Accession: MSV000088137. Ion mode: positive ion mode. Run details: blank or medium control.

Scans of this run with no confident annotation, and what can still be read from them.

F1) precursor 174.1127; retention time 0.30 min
dominant (over 70%): [174.113 [C8H16NO3+ precursor]]
minor (10 to 30%): [58.066 [C3H8N+]]
trace (up to 10%): [69.045,70.065 [C4H8N+],72.081 [C4H10N+],84.044 [C4H6NO+ loss of C4H10O2],92.900,96.068,100.076 [C5H10NO+ loss of C3H6O2],112.076 [C6H10NO+ loss of C2H6O2],112.112 [C7H14N+ loss of CH2O3],113.964,116.071 [C5H10NO2+ loss of C3H6O],117.055 [C5H9O3+ loss of C3H7N],125.003,129.102,130.087 [C6H12NO2+ loss of C2H4O],133.927,147.051,151.937,156.138,158.081 [C7H12NO3+ loss of CH4]]
Which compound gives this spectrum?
Tentative composition C8H16NO3+.

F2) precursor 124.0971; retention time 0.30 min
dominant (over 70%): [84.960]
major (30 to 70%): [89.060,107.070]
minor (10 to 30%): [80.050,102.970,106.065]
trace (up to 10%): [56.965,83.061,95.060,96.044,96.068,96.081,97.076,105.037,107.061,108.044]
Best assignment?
The ion is C4H14NO3+.

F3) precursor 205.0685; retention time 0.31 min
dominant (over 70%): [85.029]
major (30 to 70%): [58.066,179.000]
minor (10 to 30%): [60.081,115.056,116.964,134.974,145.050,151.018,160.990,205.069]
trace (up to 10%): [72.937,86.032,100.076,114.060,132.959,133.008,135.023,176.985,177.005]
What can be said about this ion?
The ion is C6H14NaO6+. Another ion of the same compound would help confirm this. Some main peaks are unassigned, so the spectrum may be mixed.
